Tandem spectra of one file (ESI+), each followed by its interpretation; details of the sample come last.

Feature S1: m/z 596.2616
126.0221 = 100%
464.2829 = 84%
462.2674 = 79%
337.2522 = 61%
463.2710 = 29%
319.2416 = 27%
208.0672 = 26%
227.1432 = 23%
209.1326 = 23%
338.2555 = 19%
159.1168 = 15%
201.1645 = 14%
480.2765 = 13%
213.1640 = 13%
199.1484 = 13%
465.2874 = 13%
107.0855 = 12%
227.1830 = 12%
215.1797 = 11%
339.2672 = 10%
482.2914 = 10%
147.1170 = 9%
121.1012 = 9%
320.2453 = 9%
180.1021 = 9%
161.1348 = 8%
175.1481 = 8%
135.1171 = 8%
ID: Low-mass fragments fit 159.1168 C12H15+, 147.1170 C11H15+, 135.1171 C10H15+, 121.1012 C9H13+, 107.0855 C8H11+. tR 4.1 min.

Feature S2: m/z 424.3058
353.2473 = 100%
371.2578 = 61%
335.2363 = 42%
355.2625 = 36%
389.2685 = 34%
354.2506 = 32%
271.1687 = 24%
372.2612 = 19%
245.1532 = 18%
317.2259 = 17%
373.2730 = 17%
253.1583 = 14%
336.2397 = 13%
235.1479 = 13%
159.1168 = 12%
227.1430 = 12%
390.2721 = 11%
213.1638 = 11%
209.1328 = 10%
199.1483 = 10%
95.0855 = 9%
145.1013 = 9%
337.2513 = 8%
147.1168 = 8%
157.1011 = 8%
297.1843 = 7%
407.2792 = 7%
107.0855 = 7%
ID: [M+NH4]+ of C24H38O5; best candidate, uncertain: 7-Ketodeoxycholic acid, CC(CCC(=O)O)C1CCC2C3C(=O)CC4CC(O)CCC4(C)C3CC(O)C12C. Class: Steroids and steroid derivatives. (p = 0.64). tR 4.1 min.
Possible structures for C24H38O5 [M+NH4]+ (probability): 7-Ketodeoxycholic acid, CC(CCC(=O)O)C1CCC2C3C(=O)CC4CC(O)CCC4(C)C3CC(O)C12C: 64% | none of these: 36%
Fragment ions: 407.2792 C24H39O5+ loss of NH3 | 389.2685 C24H37O4+ loss of H2O + NH3 | 371.2578 C24H35O3+ loss of 2 H2O + NH3 | 353.2473 C24H33O2+ loss of H9NO3 | 335.2363 C24H31O+ loss of H11NO4 | 227.1430 C16H19O+ loss of C8H23NO4 | 213.1638 C16H21+ | 209.1328 C16H17+ | 199.1483 C15H19+ | 159.1168 C12H15+ | 157.1011 C12H13+ | 147.1168 C11H15+ | 145.1013 C11H13+ | 107.0855 C8H11+ | 95.0855 C7H11+

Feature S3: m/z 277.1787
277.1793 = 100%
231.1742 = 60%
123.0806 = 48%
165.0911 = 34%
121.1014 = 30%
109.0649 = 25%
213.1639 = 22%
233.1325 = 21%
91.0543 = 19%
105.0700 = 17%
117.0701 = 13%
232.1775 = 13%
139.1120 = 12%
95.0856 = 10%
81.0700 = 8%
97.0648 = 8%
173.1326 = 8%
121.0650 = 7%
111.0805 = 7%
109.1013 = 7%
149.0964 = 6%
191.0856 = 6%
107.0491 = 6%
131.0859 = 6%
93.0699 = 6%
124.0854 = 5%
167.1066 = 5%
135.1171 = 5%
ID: [M+H]+ of C17H24O3; best candidate, uncertain: 13-Keto-8(14)-Podocarpen-18-oic acid, CC1(C(=O)O)CCCC2(C)C3CCC(=O)C=C3CCC12. (p = 0.61). tR 4.1 min.
Possible structures for C17H24O3 [M+H]+ (probability): 13-Keto-8(14)-Podocarpen-18-oic acid, CC1(C(=O)O)CCCC2(C)C3CCC(=O)C=C3CCC12: 61% | none of these: 39%
Fragment ions: 277.1793 C17H25O3+ (precursor) | 231.1742 C16H23O+ loss of CH2O2 | 213.1639 C16H21+ loss of CH2O2 + H2O | 173.1326 C13H17+ loss of C4H8O3 | 167.1066 C10H15O2+ loss of C7H10O | 165.0911 C10H13O2+ loss of C7H12O | 149.0964 C10H13O+ loss of C7H12O2 | 139.1120 C9H15O+ loss of C8H10O2 | 135.1171 C10H15+ loss of C7H10O3 | 131.0859 C10H11+ loss of C7H14O3 | 123.0806 C8H11O+ loss of C9H14O2 | 121.1014 C9H13+ loss of C8H12O3 | 121.0650 C8H9O+ loss of C9H16O2 | 117.0701 C9H9+ loss of C8H16O3 | 111.0805 C7H11O+ loss of C10H14O2 | 109.1013 C8H13+ loss of C9H12O3 | 109.0649 C7H9O+ loss of C10H16O2 | 107.0491 C7H7O+ loss of C10H18O2 | 105.0700 C8H9+ loss of C9H16O3 | 97.0648 C6H9O+ loss of C11H16O2 | 95.0856 C7H11+ loss of C10H14O3 | 93.0699 C7H9+ loss of C10H16O3 | 91.0543 C7H7+ loss of C10H18O3 | 81.0700 C6H9+ loss of C11H16O3

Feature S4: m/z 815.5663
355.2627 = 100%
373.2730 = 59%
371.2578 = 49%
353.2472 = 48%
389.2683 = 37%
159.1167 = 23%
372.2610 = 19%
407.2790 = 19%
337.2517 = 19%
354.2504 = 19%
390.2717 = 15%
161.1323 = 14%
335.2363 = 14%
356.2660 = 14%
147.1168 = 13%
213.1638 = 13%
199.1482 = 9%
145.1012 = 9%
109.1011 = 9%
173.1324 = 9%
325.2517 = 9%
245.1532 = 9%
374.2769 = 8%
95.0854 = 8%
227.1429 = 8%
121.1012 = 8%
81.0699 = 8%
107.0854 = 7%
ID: Low-mass fragments fit 173.1324 C13H17+, 161.1323 C12H17+, 159.1167 C12H15+, 147.1168 C11H15+, 145.1012 C11H13+, 121.1012 C9H13+, 109.1011 C8H13+, 107.0854 C8H11+, 95.0854 C7H11+, 81.0699 C6H9+. tR 4.1 min.

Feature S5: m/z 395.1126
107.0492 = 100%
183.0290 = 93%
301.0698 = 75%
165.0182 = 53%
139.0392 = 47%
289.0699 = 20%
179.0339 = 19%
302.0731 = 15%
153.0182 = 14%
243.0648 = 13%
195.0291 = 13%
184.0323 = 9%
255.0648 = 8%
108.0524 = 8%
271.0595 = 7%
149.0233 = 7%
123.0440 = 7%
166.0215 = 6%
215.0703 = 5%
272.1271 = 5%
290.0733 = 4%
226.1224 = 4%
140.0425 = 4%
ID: Ion C22H19O7+, likely [M+H]+ of C22H18O7; structure open. (p = 0.99). tR 4.1 min.
Possible structures for C22H18O7 [M+H]+ (probability): O=C1c2c(O)cc(O)c(Cc3ccccc3O)c2OC(c2ccc(O)cc2)C1O (in silico): 11% | Gericudranin E, O=C1c2c(cc(O)c(Cc3ccc(O)cc3)c2O)OC(c2ccc(O)cc2)C1O: 4% | O=C1c2c(cc(O)c(Cc3ccccc3O)c2O)OC(c2ccc(O)cc2)C1O (in silico): 3% | none of these: 82%
Fragment ions: 301.0698 C16H13O6+ loss of C6H6O | 289.0699 C15H13O6+ loss of C7H6O | 271.0595 C15H11O5+ loss of C7H8O2 | 255.0648 C15H11O4+ loss of C7H8O3 | 243.0648 C14H11O4+ loss of C8H8O3 | 215.0703 C13H11O3+ loss of C9H8O4 | 195.0291 C9H7O5+ | 183.0290 C8H7O5+ | 179.0339 C9H7O4+ | 165.0182 C8H5O4+ | 153.0182 C7H5O4+ | 149.0233 C8H5O3+ | 139.0392 C7H7O3+ | 123.0440 C7H7O2+ | 107.0492 C7H7O+

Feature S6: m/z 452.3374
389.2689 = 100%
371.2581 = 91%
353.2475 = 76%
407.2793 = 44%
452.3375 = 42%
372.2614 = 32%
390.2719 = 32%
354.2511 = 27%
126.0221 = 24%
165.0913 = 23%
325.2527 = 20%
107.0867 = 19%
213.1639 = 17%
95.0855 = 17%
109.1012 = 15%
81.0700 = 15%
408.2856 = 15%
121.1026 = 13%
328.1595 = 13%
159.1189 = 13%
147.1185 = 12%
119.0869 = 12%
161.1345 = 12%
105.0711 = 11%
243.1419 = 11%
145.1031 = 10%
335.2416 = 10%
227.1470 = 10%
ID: Best ion formula, uncertain: C26H46NO5+. (p = 0.63). tR 4.1 min.
Possible structures for C26H42O5 [M+NH4]+ (probability): CCOC(=O)CCC(C)C1CCC2C3C(O)CC4CC(O)CCC4(C)C3CC(=O)C12C (in silico): 6% | CCOC(=O)CCC(C)C1CCC2C3C(=O)CC4CC(O)CCC4(C)C3CC(O)C12C: 5% | COC(=O)CCC(C)C1CCC2C3C(=O)C(OC)C4CC(O)CCC4(C)C3CCC12C: 4% | none of these: 85%
Fragment ions: 452.3375 C26H46NO5+ (precursor) | 407.2793 C24H39O5+ loss of C2H7N | 389.2689 C24H37O4+ loss of C2H9NO | 371.2581 C24H35O3+ loss of C2H11NO2 | 353.2475 C24H33O2+ loss of C2H13NO3 | 325.2527 C23H33O+ loss of C3H13NO4 | 213.1639 C16H21+ | 165.0913 C10H13O2+ | 109.1012 C8H13+ | 107.0867 C8H11+ | 95.0855 C7H11+ | 81.0700 C6H9+

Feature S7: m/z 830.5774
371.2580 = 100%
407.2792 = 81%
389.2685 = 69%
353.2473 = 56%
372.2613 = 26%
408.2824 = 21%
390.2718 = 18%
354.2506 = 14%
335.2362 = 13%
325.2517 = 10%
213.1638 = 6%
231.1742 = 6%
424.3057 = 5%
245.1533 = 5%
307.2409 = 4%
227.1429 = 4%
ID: Likely 3-Dehydrocholic acid, CC(CCC(=O)O)C1CCC2C3C(O)CC4CC(=O)CCC4(C)C3CC(O)C12C or a close isomer (C24H38O5, [2M+NH4]+). Class: Steroids and steroid derivatives. Another ion of the same compound would help confirm this. (p = 0.77). tR 4.1 min.
Fragment ions: 424.3057 C24H42NO5+ | 407.2792 C24H39O5+ | 389.2685 C24H37O4+ | 371.2580 C24H35O3+ | 353.2473 C24H33O2+ | 335.2362 C24H31O+ | 325.2517 C23H33O+ | 307.2409 C23H31+ | 245.1533 C16H21O2+ | 231.1742 C16H23O+ | 227.1429 C16H19O+ | 213.1638 C16H21+

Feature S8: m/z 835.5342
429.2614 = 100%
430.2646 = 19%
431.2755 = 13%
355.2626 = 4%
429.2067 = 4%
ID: Best ion formula, uncertain: C48H76NaO10+. (p = 0.85). tR 4.1 min.

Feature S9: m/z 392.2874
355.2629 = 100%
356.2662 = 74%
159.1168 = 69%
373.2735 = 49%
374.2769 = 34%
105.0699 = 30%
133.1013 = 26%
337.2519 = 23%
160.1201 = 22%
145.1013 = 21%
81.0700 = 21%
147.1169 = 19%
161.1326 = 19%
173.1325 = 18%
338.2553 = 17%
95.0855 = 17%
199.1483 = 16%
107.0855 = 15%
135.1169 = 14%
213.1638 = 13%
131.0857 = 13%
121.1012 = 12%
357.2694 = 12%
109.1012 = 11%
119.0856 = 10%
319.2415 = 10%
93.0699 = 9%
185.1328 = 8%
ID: Ion C24H39O4+, likely [M+H]+ of C24H38O4; structure open. The selected precursor is its M+1 isotope peak. (p = 0.76). tR 4.2 min.

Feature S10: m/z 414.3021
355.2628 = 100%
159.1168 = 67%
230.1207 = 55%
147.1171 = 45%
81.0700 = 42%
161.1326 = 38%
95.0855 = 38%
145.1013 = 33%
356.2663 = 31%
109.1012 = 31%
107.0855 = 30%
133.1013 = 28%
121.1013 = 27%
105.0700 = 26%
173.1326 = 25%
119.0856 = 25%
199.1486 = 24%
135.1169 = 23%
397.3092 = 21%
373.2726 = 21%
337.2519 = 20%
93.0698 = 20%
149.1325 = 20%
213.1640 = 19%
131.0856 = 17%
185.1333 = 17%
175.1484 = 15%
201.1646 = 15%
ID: [M+H-2H2O]+ of C26H43NO5; a weak lead is Glycoursodeoxycholic acid, CC(CCC(=O)NCC(=O)O)C1CCC2C3C(O)CC4CC(O)CCC4(C)C3CCC12C or something close to it. (p = 0.69). tR 4.2 min.
Possible structures (probability): Glycoursodeoxycholic acid, CC(CCC(=O)NCC(=O)O)C1CCC2C3C(O)CC4CC(O)CCC4(C)C3CCC12C as [M+H-2H2O]+: 20% | Glycohyodeoxycholic acid, CC(CCC(=O)NCC(=O)O)C1CCC2C3CC(O)C4CC(O)CCC4(C)C3CCC12C as [M+H-2H2O]+: 8% | CC(CCC(=O)O)C1CCC2C3C(O)CC4CC(OC(=O)CN)CCC4(C)C3CCC12C as [M+H-2H2O]+: 7% | CC(CCC(=O)NCC(=O)O)C1CCC2C3CC=C4CC(O)CCC4(C)C3CCC12C as [M+H-H2O]+: 4% | none of these: 61%
Fragment ions: 373.2726 C24H37O3+ loss of C2H3N | 355.2628 C24H35O2+ loss of C2H5NO | 337.2519 C24H33O+ loss of C2H7NO2 | 213.1640 C16H21+ | 201.1646 C15H21+ | 199.1486 C15H19+ | 185.1333 C14H17+ | 175.1484 C13H19+ | 173.1326 C13H17+ | 161.1326 C12H17+ | 159.1168 C12H15+ | 149.1325 C11H17+ | 147.1171 C11H15+ | 145.1013 C11H13+ | 135.1169 C10H15+ | 133.1013 C10H13+ | 131.0856 C10H11+ | 121.1013 C9H13+ | 119.0856 C9H11+ | 109.1012 C8H13+ | 107.0855 C8H11+ | 105.0700 C8H9+ | 95.0855 C7H11+ | 93.0698 C7H9+ | 81.0700 C6H9+

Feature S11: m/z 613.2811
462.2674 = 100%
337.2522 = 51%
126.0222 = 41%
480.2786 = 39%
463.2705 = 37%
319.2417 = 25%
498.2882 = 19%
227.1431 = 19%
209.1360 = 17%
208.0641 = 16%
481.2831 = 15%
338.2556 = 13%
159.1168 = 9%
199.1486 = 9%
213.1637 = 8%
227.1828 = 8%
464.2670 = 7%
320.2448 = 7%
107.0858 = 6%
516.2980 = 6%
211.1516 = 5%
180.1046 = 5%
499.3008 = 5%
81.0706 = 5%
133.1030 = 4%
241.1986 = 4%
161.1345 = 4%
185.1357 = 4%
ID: [M+NH4]+ of C26H45NO10S2; a weak lead is 3-Sulfocholyltaurine, CC(CCC(=O)NCCS(=O)(=O)O)C1CCC2C3C(O)CC4CC(OS(=O)(=O)O)CCC4(C)C3CC(O)C12C or something close to it. (p = 0.52). tR 4.2 min.
Possible structures for C26H45NO10S2 [M+NH4]+ (probability): 3-Sulfocholyltaurine, CC(CCC(=O)NCCS(=O)(=O)O)C1CCC2C3C(O)CC4CC(OS(=O)(=O)O)CCC4(C)C3CC(O)C12C: 28% | CC(CCC(=O)NCCS(=O)(=O)O)C1CCC2C3C(OS(=O)(=O)O)CC4CC(O)CCC4(C)C3CC(O)C12C: 14% | CC(CCC(=O)NCCS(=O)(=O)O)C1CCC2C3C(O)CC4CC(O)CCC4(C)C3CC(OS(=O)(=O)O)C12C (in silico): 3% | none of these: 55%
Fragment ions: 516.2980 C26H46NO7S+ loss of H3NO3S | 499.3008 C25H43N2O8+ loss of CH6O2S2 | 498.2882 C23H48NO6S2+ loss of C3HNO4 | 241.1986 C15H29S+ | 227.1828 C14H27S+ | 227.1431 C16H19O+ | 213.1637 C16H21+ | 211.1516 C13H23S+ | 209.1360 C13H21S+ | 208.0641 C7H14NO4S+ | 199.1486 C15H19+ | 185.1357 C11H21S+ | 180.1046 C7H18NO2S+ | 159.1168 C12H15+ | 126.0222 C2H8NO3S+ | 107.0858 C8H11+ | 81.0706 C6H9+

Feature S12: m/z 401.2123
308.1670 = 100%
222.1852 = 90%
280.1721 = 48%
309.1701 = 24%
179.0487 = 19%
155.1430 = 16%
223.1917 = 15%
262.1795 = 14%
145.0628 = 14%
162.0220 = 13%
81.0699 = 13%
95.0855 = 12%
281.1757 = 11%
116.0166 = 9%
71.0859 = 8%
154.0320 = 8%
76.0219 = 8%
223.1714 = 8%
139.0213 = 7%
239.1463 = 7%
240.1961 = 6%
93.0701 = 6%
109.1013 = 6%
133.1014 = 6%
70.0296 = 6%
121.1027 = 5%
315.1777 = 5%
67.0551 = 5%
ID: Ion C19H33N2O5S+, likely [M+H]+ of C19H32N2O5S; structure open. (p = 0.79). tR 4.2 min.
Fragment ions: 308.1670 C17H26NO2S+ loss of C2H7NO3 | 280.1721 C16H26NOS+ loss of C3H7NO4 | 262.1795 C16H24NO2+ loss of C3H9NO3S | 240.1961 C14H26NO2+ loss of C5H7NO3S | 239.1463 C14H23OS+ loss of C5H10N2O4 | 222.1852 C14H24NO+ loss of C5H9NO4S | 162.0220 C5H8NO3S+ | 155.1430 C10H19O+ | 154.0320 C7H8NOS+ | 139.0213 C7H7OS+ | 133.1014 C10H13+ | 116.0166 C4H6NOS+ | 109.1013 C8H13+ | 95.0855 C7H11+ | 93.0701 C7H9+ | 81.0699 C6H9+ | 76.0219 C2H6NS+ | 71.0859 C5H11+ | 70.0296 C3H4NO+ | 67.0551 C5H7+

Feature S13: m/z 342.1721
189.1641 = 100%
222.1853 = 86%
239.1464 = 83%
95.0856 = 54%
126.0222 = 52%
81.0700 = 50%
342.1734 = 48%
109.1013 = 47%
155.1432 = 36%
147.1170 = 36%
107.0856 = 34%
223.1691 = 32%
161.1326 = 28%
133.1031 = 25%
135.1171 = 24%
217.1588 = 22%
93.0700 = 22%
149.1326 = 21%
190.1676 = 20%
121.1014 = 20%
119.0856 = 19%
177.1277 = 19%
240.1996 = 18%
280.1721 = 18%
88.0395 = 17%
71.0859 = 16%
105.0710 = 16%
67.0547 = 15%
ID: Best ion formula, uncertain: C17H28NO4S+. (p = 0.77). tR 4.2 min.
Fragment ions: 342.1734 C17H28NO4S+ (precursor) | 280.1721 C16H26NOS+ loss of CH2O3 | 239.1464 C14H23OS+ loss of C3H5NO3 | 223.1691 C14H23O2+ loss of C3H5NO2S | 222.1853 C14H24NO+ loss of C3H4O3S | 217.1588 C15H21O+ loss of C2H7NO3S | 189.1641 C14H21+ loss of C3H7NO4S | 177.1277 C12H17O+ loss of C5H11NO3S | 161.1326 C12H17+ loss of C5H11NO4S | 155.1432 C10H19O+ loss of C7H9NO3S | 149.1326 C11H17+ loss of C6H11NO4S | 147.1170 C11H15+ loss of C6H13NO4S | 135.1171 C10H15+ | 126.0222 C2H8NO3S+ | 121.1014 C9H13+ | 119.0856 C9H11+ | 109.1013 C8H13+ | 107.0856 C8H11+ | 105.0710 C8H9+ | 95.0856 C7H11+ | 93.0700 C7H9+ | 88.0395 C3H6NO2+ | 81.0700 C6H9+ | 71.0859 C5H11+ | 67.0547 C5H7+

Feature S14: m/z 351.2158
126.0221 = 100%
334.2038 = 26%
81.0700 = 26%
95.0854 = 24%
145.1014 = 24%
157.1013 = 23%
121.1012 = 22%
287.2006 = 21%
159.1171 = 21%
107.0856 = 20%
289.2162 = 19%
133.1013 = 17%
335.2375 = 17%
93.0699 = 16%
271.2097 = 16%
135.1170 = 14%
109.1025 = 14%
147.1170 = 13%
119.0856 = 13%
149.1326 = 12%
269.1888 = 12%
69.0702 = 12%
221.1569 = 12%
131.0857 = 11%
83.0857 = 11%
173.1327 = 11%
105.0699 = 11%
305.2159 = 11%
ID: The ion is C20H31O5+. (p = 0.98). tR 4.2 min.
Fragment ions: 289.2162 C19H29O2+ loss of CH2O3 | 287.2006 C19H27O2+ loss of CH2O2 + H2O | 269.1888 C19H25O+ loss of CH6O4 | 173.1327 C13H17+ loss of C7H14O5 | 159.1171 C12H15+ loss of C8H16O5 | 157.1013 C12H13+ loss of C8H18O5 | 149.1326 C11H17+ | 147.1170 C11H15+ | 145.1014 C11H13+ | 135.1170 C10H15+ | 133.1013 C10H13+ | 131.0857 C10H11+ | 121.1012 C9H13+ | 119.0856 C9H11+ | 107.0856 C8H11+ | 105.0699 C8H9+ | 95.0854 C7H11+ | 93.0699 C7H9+ | 83.0857 C6H11+ | 81.0700 C6H9+ | 69.0702 C5H9+

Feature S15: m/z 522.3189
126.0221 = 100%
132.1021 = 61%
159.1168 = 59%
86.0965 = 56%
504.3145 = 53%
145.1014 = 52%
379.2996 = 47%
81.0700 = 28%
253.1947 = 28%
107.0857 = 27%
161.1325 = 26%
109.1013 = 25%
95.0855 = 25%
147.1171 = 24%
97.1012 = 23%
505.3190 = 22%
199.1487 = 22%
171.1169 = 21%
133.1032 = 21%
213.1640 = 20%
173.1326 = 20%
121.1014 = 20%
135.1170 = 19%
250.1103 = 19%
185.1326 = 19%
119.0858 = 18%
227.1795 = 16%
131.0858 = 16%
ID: Low-mass fragments fit 173.1326 C13H17+, 171.1169 C13H15+, 161.1325 C12H17+, 159.1168 C12H15+, 147.1171 C11H15+, 145.1014 C11H13+, 135.1170 C10H15+, 131.0858 C10H11+, 121.1014 C9H13+, 119.0858 C9H11+, 109.1013 C8H13+, 107.0857 C8H11+, 97.1012 C7H13+, 95.0855 C7H11+, 86.0965 C5H12N+, 81.0700 C6H9+. tR 4.2 min.

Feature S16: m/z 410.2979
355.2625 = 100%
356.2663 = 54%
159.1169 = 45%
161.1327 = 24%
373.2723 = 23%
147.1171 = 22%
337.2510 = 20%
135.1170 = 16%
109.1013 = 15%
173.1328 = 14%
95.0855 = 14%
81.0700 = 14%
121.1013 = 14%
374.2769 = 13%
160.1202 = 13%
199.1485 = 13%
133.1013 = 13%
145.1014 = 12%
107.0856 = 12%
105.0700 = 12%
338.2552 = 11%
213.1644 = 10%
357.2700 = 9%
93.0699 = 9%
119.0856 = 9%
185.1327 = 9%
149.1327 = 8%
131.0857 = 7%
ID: Likely Muricholic acid, CC(CCC(=O)O)C1CCC2C3C(O)C(O)C4CC(O)CCC4(C)C3CCC12C or a close isomer (C24H40O5, [M+H]+). The selected precursor is its M+1 isotope peak. (p = 0.86). tR 4.3 min.

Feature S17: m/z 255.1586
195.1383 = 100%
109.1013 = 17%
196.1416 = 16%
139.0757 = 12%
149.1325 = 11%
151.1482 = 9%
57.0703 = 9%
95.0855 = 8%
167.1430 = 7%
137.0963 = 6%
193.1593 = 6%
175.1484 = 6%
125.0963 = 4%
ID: Ion C14H23O4+, likely [M+H]+ of C14H22O4; structure open. (p = 0.89). tR 4.3 min.
Fragment ions: 195.1383 C12H19O2+ loss of C2H4O2 | 193.1593 C13H21O+ loss of CH2O3 | 175.1484 C13H19+ loss of CH4O4 | 167.1430 C11H19O+ loss of C3H4O3 | 151.1482 C11H19+ loss of C3H4O4 | 149.1325 C11H17+ loss of C3H6O4 | 139.0757 C8H11O2+ loss of C6H12O2 | 137.0963 C9H13O+ loss of C5H10O3 | 125.0963 C8H13O+ loss of C6H10O3 | 109.1013 C8H13+ loss of C6H10O4 | 95.0855 C7H11+ loss of C7H12O4 | 57.0703 C4H9+ loss of C10H14O4

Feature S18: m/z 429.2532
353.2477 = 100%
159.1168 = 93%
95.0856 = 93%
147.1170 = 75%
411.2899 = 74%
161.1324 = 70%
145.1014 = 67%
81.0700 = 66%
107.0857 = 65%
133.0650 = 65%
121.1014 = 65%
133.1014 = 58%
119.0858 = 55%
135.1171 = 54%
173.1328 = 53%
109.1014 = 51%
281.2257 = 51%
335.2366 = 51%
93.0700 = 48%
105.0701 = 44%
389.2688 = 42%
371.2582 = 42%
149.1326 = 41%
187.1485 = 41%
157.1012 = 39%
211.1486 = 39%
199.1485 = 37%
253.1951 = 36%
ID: Low-mass fragments fit 173.1328 C13H17+, 161.1324 C12H17+, 159.1168 C12H15+, 157.1012 C12H13+, 149.1326 C11H17+, 147.1170 C11H15+, 145.1014 C11H13+, 135.1171 C10H15+, 133.1014 C10H13+, 121.1014 C9H13+, 119.0858 C9H11+, 109.1014 C8H13+, 107.0857 C8H11+, 105.0701 C8H9+, 95.0856 C7H11+, 93.0700 C7H9+, 81.0700 C6H9+. Candidate ion formulas, none certain: C28H33N2O2+ (95% of fragment height). tR 4.3 min.

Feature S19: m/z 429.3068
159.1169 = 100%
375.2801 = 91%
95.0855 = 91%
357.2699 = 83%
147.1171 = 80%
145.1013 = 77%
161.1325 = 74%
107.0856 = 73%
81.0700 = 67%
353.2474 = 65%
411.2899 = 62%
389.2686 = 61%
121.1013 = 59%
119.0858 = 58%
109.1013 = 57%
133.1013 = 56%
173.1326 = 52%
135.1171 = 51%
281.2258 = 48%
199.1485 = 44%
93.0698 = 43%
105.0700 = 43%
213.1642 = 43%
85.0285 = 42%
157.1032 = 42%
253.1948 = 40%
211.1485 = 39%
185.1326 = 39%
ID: Best ion formula, uncertain: C21H41N4O5+. This spectrum alone may not be enough to confirm it. (p = 0.53). tR 4.3 min.
Fragment ions: 253.1948 C19H25+ loss of C2H16N4O5 | 213.1642 C16H21+ | 211.1485 C16H19+ | 199.1485 C15H19+ | 185.1326 C14H17+ | 173.1326 C13H17+ | 161.1325 C12H17+ | 159.1169 C12H15+ | 147.1171 C11H15+ | 145.1013 C11H13+ | 135.1171 C10H15+ | 133.1013 C10H13+ | 121.1013 C9H13+ | 119.0858 C9H11+ | 109.1013 C8H13+ | 107.0856 C8H11+ | 105.0700 C8H9+ | 95.0855 C7H11+ | 93.0698 C7H9+ | 85.0285 C4H5O2+ | 81.0700 C6H9+

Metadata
Sample origin: Mus musculus
Acquired on: Q-Exactive
Study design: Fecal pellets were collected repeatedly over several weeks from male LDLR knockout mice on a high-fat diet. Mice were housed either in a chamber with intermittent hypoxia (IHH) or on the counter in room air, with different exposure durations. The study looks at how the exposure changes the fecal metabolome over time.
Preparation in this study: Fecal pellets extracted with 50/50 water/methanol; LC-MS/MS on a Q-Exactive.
Sample: dose: 8 weeks; extract: 50/50 water/methanol; genotype: LDLR knockout; setting: On counter; treatment: room air control; latitude and longitude as deposited: 32.84 N, 117.26 W; medium: high-fat diet; time: collection 3; cage: 3; material: feces
Data set: Mouse Fecal Metabolites
Accession: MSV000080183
